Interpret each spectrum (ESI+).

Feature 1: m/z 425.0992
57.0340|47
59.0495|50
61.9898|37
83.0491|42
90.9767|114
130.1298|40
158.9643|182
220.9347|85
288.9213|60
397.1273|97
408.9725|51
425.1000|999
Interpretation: Ion formula probably C21H22KO7+. This ion alone may not settle the call. Retention 8.4 min.

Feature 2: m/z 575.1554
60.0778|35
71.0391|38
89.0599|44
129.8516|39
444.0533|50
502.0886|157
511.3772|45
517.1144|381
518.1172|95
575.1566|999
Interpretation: Likely formula C31H26O11 ([M+H]+, ion C31H27O11+). Likely class: Naphthopyrans. This scan alone may not settle the call. Retention 8.4 min.
Ranked candidates for C31H26O11 [M+H]+: Aurasperone F, COc1cc(OC)c2c(O)c3c(=O)cc(C)oc3c(-c3c(O)cc4cc5c(c(O)c4c3OC)C(=O)CC(C)(O)O5)c2c1 (0.16); COc1cc(OC)c2c(O)c3c(c(-c4c(O)cc5cc(O)c6c(=O)cc(C)oc6c5c4OC)c2c1)OC(C)(O)CC3=O (0.08); Nigerasperone C, COc1cc(OC)c2c(O)c3c(c(-c4c(OC)c5c(O)c6c(O)cc(C)oc6cc5cc4=O)c2c1)OC(C)(O)CC3=O (0.05); something else (0.71)

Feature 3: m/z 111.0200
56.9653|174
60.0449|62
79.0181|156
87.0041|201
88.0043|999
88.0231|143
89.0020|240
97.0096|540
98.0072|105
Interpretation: No annotation. Retention 8.4 min.

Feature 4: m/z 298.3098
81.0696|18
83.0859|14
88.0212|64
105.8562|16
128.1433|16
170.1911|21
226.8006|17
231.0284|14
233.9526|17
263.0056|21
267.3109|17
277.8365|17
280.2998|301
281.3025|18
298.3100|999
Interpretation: Mass differences fit H2O to 280.2998. Ion formula probably C19H40NO+. Retention 8.5 min.

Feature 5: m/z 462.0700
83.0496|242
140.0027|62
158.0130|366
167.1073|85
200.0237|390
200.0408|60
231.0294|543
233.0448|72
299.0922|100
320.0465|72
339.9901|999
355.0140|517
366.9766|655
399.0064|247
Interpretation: Low-mass fragments fit 167.1073 C10H15O2+, 83.0496 C5H7O+. Retention 8.6 min.

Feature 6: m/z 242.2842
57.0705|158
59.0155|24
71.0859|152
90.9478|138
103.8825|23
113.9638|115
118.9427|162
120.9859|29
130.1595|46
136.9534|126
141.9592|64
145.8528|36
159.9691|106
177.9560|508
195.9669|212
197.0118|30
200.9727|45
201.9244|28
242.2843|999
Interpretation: Fragments: 130.1595 C8H20N+, 71.0859 C5H11+, 57.0705 C4H9+. Ion formula C16H36N+; adduct and structure open. Much of the strong signal is not assigned to this ion. Retention 8.6 min.

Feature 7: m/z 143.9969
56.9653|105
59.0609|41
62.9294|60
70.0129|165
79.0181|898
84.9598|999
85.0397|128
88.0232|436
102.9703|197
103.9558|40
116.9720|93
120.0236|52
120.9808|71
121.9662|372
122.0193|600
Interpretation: Low-mass fragments fit 79.0181 C5H3O+. Retention 8.6 min.

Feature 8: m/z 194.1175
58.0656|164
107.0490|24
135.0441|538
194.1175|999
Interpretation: Mass differences fit C3H9N to 135.0441. Tentatively (4-carboxyphenyl)methyl-trimethylazanium, C[N+](C)(C)Cc1ccc(C(=O)O)cc1 (C11H16NO2, [M]+). Retention 8.6 min.
Ranked candidates for C11H16NO2 [M]+: (4-carboxyphenyl)methyl-trimethylazanium, C[N+](C)(C)Cc1ccc(C(=O)O)cc1 (0.58); (3-carboxyphenyl)methyl-trimethylazanium, C[N+](C)(C)Cc1cccc(C(=O)O)c1 (0.06); something else (0.36)

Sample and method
Instrument: Q-Exactive plus
Preparation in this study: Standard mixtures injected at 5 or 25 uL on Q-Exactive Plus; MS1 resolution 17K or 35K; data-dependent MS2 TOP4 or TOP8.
Study design: Standard mixtures (NIH and NIST sets) were measured at several concentrations with different Q-Exactive LC-MS settings to develop the MassFuser tool. Blanks and a QC mix are included.
This injection: dose: concentration level 2; run type: standard; material: NIH standard mixture; method: MS1 resolution 17K, TOP8
Dataset: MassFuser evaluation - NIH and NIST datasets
